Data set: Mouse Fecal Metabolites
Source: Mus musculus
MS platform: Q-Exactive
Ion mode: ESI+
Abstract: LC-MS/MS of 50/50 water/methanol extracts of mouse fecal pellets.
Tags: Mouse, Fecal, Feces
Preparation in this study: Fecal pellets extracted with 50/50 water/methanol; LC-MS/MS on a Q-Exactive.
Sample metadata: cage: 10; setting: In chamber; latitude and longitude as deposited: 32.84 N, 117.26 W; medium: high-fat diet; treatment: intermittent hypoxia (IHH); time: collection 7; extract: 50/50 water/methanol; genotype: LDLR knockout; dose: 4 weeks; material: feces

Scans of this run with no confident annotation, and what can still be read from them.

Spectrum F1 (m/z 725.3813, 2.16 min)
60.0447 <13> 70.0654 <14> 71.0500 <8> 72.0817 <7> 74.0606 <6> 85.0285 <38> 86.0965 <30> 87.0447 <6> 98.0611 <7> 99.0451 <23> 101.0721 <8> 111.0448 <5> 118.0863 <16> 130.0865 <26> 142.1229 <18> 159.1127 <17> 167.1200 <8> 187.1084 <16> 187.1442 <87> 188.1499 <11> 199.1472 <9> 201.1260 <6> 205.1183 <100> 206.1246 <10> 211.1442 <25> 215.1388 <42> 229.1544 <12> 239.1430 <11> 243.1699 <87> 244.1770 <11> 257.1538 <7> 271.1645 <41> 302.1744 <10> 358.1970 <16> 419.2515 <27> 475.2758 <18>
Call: Small ions: 142.1229 C8H16NO+, 130.0865 C6H12NO2+, 118.0863 C5H12NO2+, 111.0448 C6H7O2+, 99.0451 C5H7O2+, 87.0447 C4H7O2+, 86.0965 C5H12N+, 85.0285 C4H5O2+, 74.0606 C3H8NO+, 72.0817 C4H10N+, 71.0500 C4H7O+, 70.0654 C4H8N+, 60.0447 C2H6NO+.

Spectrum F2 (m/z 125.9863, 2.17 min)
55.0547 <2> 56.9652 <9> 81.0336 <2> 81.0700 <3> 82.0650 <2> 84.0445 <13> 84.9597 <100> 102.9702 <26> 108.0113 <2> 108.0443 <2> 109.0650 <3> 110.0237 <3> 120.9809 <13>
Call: Reads as calcium adduct ion (CaC3H4NO2+). Estimated probability 0.65.

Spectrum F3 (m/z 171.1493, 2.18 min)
55.0547 <12> [C4H7+ loss of C5H12N2O] 60.0451 <4> [C2H6NO+ loss of C7H13N] 67.0550 <4> [C5H7+ loss of C4H12N2O] 69.0707 <6> [C5H9+ loss of C4H10N2O] 70.0657 <4> [C4H8N+ loss of C5H11NO] 72.0446 <53> [C3H6NO+ loss of C6H13N] 72.0811 <12> [C4H10N+ loss of C5H9NO] 79.0550 <4> [C6H7+ loss of C3H12N2O] 81.0705 <2> 83.0856 <17> [C6H11+ loss of C3H8N2O] 84.0450 <2> 84.0815 <2> 86.0964 <17> [C5H12N+ loss of C4H7NO] 89.0709 <87> [C3H9N2O+ loss of C6H10] 89.9403 <2> 90.0751 <2> 93.0708 <6> [C7H9+ loss of C2H10N2O] 95.0864 <2> 97.1018 <2> 107.0861 <3> 107.9515 <6> 109.1024 <5> 111.0806 <12> [C7H11O+ loss of C2H8N2] 112.0763 <2> 122.0208 <14> 125.0977 <10> 125.9627 <7> 126.0560 <2> 126.0924 <2> 130.9665 <11> 132.0054 <7> 143.1179 <7> [C7H15N2O+ loss of C2H4] 148.9770 <31> 150.0142 <29> 153.0920 <2> 171.1492 <100> [C9H19N2O+ (precursor)]
Call: [M+H]+ of C9H18N2O; best candidate, uncertain: 3-Cyclohexyl-1,1-dimethylurea, CN(C)C(=O)NC1CCCCC1. Estimated probability 0.61.
Possible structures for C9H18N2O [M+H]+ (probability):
- 61% 3-Cyclohexyl-1,1-dimethylurea, CN(C)C(=O)NC1CCCCC1
- 39% not listed

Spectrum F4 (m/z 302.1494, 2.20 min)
69.0701 <3> 70.0654 <26> [C4H8N+] 72.0810 <4> [C4H10N+] 75.0555 <8> [C2H7N2O+] 86.0964 <51> [C5H12N+] 87.0997 <3> 114.0550 <22> [C5H8NO2+ loss of C11H12N2O] 116.0706 <26> [C5H10NO2+ loss of C11H10N2O] 125.0710 <3> 130.0653 <12> [C9H8N+ loss of C7H12N2O3] 132.0809 <20> [C9H10N+ loss of C7H10N2O3] 132.1018 <10> [C6H14NO2+ loss of C10H6N2O] 133.0844 <3> 143.1180 <49> [C7H15N2O+ loss of C9H5NO2] 144.0808 <17> [C10H10N+ loss of C6H10N2O3] 144.1025 <2> 144.1216 <4> 159.0915 <100> [C10H11N2+ loss of C6H9NO3] 160.0952 <12> 170.0600 <27> [C11H8NO+ loss of C5H12N2O2] 171.0632 <3> 171.0766 <6> [C7H11N2O3+ loss of C9H9N] 171.1127 <12> [C8H15N2O2+ loss of C8H5NO] 172.0758 <6> [C11H10NO+ loss of C5H10N2O2] 188.0709 <2> 189.1233 <3> 257.1277 <5> [C15H17N2O2+ loss of CH3NO] 285.1225 <49> [C16H17N2O3+ loss of NH3] 285.1832 <3> 286.1255 <11> 302.1490 <6> [C16H20N3O3+ (precursor)]
Call: [M+H]+ of C16H19N3O3; probably trp-pro, NC(Cc1c[nH]c2ccccc12)C(=O)N1CCCC1C(=O)O or a near isomer. Class: Carboxylic acids and derivatives. Estimated probability 0.80.
Possible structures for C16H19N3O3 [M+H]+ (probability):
- 80% trp-pro, NC(Cc1c[nH]c2ccccc12)C(=O)N1CCCC1C(=O)O
- 20% not listed

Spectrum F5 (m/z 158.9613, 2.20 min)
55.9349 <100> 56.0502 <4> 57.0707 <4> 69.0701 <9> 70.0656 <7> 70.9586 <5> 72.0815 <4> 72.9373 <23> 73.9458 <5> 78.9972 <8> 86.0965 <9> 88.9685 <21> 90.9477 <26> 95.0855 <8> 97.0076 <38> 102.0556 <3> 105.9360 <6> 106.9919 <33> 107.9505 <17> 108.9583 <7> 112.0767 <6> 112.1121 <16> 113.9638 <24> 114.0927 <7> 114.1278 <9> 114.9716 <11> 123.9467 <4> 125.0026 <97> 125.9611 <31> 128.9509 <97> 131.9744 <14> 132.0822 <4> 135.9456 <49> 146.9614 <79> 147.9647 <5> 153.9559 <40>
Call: Reads as inorganic or metal-containing ion. Estimated probability 0.80.

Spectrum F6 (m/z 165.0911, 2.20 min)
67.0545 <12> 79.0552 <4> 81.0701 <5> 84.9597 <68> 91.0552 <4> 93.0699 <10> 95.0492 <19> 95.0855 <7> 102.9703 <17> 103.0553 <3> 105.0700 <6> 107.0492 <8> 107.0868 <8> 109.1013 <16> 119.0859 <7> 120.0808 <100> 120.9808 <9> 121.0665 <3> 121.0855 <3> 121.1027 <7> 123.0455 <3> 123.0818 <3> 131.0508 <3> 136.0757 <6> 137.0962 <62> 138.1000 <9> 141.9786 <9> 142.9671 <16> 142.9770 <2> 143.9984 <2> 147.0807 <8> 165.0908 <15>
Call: Mass differences fit CO to 137.0962. Small ions: 120.0808 C8H10N+, 119.0859 C9H11+, 109.1013 C8H13+, 105.0700 C8H9+, 95.0855 C7H11+, 93.0699 C7H9+, 81.0701 C6H9+, 67.0545 C5H7+.

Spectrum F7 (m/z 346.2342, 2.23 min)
56.0500 <3> 70.0654 <14> [C4H8N+] 72.0811 <7> [C4H10N+] 74.0602 <8> [C3H8NO+] 81.0706 <2> 84.0444 <5> [C4H6NO+] 84.0808 <5> [C5H10N+] 86.0965 <40> [C5H12N+] 87.0998 <3> 101.0709 <16> [C4H9N2O+] 110.0725 <4> 116.0720 <2> 120.0808 <6> [C8H10N+] 121.0663 <2> 132.1036 <3> 136.0761 <3> 137.0599 <8> [C8H9O2+] 142.1244 <6> 143.1179 <6> [C7H15N2O+] 145.1015 <4> [C11H13+] 147.1183 <2> 149.0617 <3> 157.1032 <2> 159.1170 <5> [C12H15+ loss of C4H17N3O5] 163.1117 <4> [C11H15O+ loss of C5H17N3O4] 169.1361 <2> 187.1443 <100> [C9H19N2O2+ loss of C7H13NO3] 188.1477 <12> 193.0524 <2> 215.1391 <19> [C10H19N2O3+ loss of C6H13NO2] 216.1423 <3> 299.0917 <4> 311.2047 <4> 329.2104 <8>
Call: Tentatively Thr-Leu-Ile, CCC(C)C(NC(=O)C(CC(C)C)NC(=O)C(N)C(C)O)C(=O)O or a related isomer (C16H31N3O5, [M+H]+). Class: Polypeptides. Estimated probability 0.52.
Possible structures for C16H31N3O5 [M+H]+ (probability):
- 13% Thr-Ile-Ile, CCC(C)C(NC(=O)C(NC(=O)C(N)C(C)O)C(C)CC)C(=O)O
- 7% Thr-Ile-Leu, CCC(C)C(NC(=O)C(N)C(C)O)C(=O)NC(CC(C)C)C(=O)O
- 5% Thr-Leu-Ile, CCC(C)C(NC(=O)C(CC(C)C)NC(=O)C(N)C(C)O)C(=O)O
- 75% not listed

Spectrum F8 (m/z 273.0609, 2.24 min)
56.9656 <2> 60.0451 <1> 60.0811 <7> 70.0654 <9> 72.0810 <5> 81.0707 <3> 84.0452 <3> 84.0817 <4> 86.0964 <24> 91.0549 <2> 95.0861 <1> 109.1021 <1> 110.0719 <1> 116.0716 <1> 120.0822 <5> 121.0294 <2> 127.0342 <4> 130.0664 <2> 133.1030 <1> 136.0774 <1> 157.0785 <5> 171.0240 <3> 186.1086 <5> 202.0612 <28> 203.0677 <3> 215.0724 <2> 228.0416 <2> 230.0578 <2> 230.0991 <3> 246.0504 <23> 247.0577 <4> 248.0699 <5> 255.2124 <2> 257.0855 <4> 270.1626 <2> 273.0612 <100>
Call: Likely formula C12H8N4O4 ([M+H]+, ion C12H9N4O4+).

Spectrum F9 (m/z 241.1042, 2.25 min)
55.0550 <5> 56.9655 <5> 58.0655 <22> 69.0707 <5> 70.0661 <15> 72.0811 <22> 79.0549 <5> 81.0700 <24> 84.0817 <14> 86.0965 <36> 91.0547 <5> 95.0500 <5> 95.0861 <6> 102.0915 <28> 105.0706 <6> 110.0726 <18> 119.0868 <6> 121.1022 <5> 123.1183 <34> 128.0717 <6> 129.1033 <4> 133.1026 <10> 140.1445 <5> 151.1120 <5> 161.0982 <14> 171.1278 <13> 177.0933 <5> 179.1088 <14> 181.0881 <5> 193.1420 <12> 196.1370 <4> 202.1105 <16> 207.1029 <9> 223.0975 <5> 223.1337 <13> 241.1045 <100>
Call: Small ions: 105.0706 C8H9+, 95.0861 C7H11+, 91.0547 C7H7+, 86.0965 C5H12N+, 81.0700 C6H9+, 79.0549 C6H7+, 69.0707 C5H9+, 55.0550 C4H7+.

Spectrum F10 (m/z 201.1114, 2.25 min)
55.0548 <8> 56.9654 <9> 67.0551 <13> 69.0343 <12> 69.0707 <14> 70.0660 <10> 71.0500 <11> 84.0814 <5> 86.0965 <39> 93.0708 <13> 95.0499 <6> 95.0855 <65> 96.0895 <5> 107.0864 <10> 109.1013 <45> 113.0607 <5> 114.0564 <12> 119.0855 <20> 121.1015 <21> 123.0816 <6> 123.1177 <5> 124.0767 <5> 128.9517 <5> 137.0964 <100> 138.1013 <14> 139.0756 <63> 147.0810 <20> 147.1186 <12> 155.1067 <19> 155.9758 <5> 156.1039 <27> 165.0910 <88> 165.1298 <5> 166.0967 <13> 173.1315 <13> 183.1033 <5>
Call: Mass differences fit 2 H2O to 165.0910, CH2O2 to 155.1067, 3 H2O to 147.0810, CH2O2 + H2O to 137.0964. Small ions: 137.0964 C9H13O+, 121.1015 C9H13+, 109.1013 C8H13+, 107.0864 C8H11+, 95.0855 C7H11+, 95.0499 C6H7O+, 93.0708 C7H9+, 84.0814 C5H10N+, 71.0500 C4H7O+, 70.0660 C4H8N+, 69.0707 C5H9+, 69.0343 C4H5O+, 67.0551 C5H7+, 55.0548 C4H7+.

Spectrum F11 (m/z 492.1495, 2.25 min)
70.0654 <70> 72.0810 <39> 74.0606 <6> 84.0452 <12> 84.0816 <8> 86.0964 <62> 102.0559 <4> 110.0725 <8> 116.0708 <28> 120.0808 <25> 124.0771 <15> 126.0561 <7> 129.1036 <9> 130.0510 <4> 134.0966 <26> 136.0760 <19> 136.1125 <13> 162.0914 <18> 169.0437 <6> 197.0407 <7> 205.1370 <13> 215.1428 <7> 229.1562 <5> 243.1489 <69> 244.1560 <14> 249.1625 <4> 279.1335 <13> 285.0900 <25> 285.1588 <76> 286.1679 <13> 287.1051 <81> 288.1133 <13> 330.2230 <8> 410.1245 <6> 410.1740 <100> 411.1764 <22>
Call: Small ions: 136.1125 C9H14N+, 136.0760 C8H10NO+, 134.0966 C9H12N+, 120.0808 C8H10N+, 116.0708 C5H10NO2+, 86.0964 C5H12N+, 84.0816 C5H10N+, 84.0452 C4H6NO+, 74.0606 C3H8NO+, 72.0810 C4H10N+, 70.0654 C4H8N+.

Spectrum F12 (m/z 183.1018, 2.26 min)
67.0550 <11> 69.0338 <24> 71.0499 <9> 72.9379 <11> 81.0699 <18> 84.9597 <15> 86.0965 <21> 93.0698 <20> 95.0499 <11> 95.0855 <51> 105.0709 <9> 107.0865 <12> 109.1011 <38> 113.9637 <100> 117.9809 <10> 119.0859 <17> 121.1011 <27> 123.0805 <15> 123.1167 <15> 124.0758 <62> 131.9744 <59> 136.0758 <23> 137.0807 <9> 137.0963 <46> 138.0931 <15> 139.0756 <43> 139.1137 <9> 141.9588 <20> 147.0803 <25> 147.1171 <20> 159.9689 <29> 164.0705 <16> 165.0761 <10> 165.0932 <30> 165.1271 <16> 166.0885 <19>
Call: Mass differences fit 2 H2O to 147.0803, CH2O2 to 137.0963, CH2O2 + H2O to 119.0859, C2H2O3 to 109.1011. Small ions: 123.1167 C9H15+, 121.1011 C9H13+, 119.0859 C9H11+, 109.1011 C8H13+, 107.0865 C8H11+, 105.0709 C8H9+, 95.0855 C7H11+, 95.0499 C6H7O+, 93.0698 C7H9+, 81.0699 C6H9+, 71.0499 C4H7O+, 69.0338 C4H5O+, 67.0550 C5H7+.

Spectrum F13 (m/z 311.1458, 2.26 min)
60.0451 <2> [C2H6NO+] 69.0707 <5> [C5H9+] 70.0654 <22> [C4H8N+] 72.0811 <12> [C4H10N+] 74.0606 <2> [C3H8NO+] 81.0705 <4> [C6H9+] 84.0452 <6> [C4H6NO+] 84.0809 <9> [C5H10N+] 85.0653 <2> [C5H9O+] 86.0964 <26> [C5H12N+] 93.0708 <2> [C7H9+] 101.0719 <2> [C4H9N2O+] 107.0865 <2> [C8H11+] 109.1020 <2> [C8H13+] 110.0725 <6> 116.0721 <8> 119.0867 <4> 120.0821 <6> 121.0295 <2> 121.0658 <2> 126.0222 <10> 129.1033 <5> 130.0877 <3> 136.0774 <4> 139.1128 <3> 143.1194 <2> 145.1022 <3> 147.0820 <3> 156.0780 <2> 157.1022 <2> 159.1190 <8> 219.1031 <7> 230.1565 <2> 264.1293 <2> 265.1323 <2> 311.1454 <100> [C12H19N6O4+ (precursor)]
Call: Best ion formula, uncertain: C12H19N6O4+. This spectrum alone may not be enough to confirm it. Estimated probability 0.61.
Possible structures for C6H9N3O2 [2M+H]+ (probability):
- 30% histidine, NC(Cc1c[nH]cn1)C(=O)O
- 70% not listed

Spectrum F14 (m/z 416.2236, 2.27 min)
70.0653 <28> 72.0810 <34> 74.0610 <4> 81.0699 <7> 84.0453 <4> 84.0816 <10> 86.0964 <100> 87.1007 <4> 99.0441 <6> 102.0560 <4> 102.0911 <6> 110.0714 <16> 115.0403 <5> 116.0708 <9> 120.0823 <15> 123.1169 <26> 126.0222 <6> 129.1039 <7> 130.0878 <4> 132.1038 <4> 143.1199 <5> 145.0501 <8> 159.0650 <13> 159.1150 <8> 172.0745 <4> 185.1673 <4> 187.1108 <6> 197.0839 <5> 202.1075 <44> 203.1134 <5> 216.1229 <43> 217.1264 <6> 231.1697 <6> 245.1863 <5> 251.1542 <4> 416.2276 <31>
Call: Small ions: 123.1169 C9H15+, 116.0708 C5H10NO2+, 86.0964 C5H12N+, 84.0816 C5H10N+, 81.0699 C6H9+, 72.0810 C4H10N+, 70.0653 C4H8N+.

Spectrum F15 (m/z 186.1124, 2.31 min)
55.0551 <9> [C4H7+ loss of C5H9NO3] 55.9348 <17> 70.0661 <5> [C4H8N+ loss of C5H8O3] 71.0495 <7> [C4H7O+ loss of C5H9NO2] 72.0810 <21> [C4H10N+ loss of C5H6O3] 81.0708 <5> [C6H9+ loss of C3H7NO3] 83.0856 <17> [C6H11+ loss of C3H5NO3] 84.0445 <15> [C4H6NO+ loss of C5H10O2] 84.0816 <5> [C5H10N+ loss of C4H6O3] 85.0292 <4> [C4H5O2+ loss of C5H11NO] 86.0974 <11> [C5H12N+ loss of C4H4O3] 88.0216 <29> 90.9487 <6> 93.0708 <5> [C7H9+ loss of C2H7NO3] 95.0864 <4> [C7H11+ loss of C2H5NO3] 105.9348 <9> 107.0869 <4> 109.1014 <8> [C8H13+ loss of CH3NO3] 118.0878 <8> 118.9439 <4> 121.1028 <5> 123.9471 <12> 126.0551 <32> [C6H8NO2+ loss of C3H8O] 126.0915 <100> [C7H12NO+ loss of C2H4O2] 127.0951 <11> 128.9509 <10> 135.9474 <5> 138.0570 <5> 140.1090 <15> 140.1455 <5> 144.0658 <10> [C6H10NO3+ loss of C3H6] 146.9616 <8> 153.9579 <5> 163.9426 <19> 181.9536 <13> 186.1155 <35>
Call: Likely formula C9H15NO3 ([M+H]+, ion C9H16NO3+). Estimated probability 0.80.
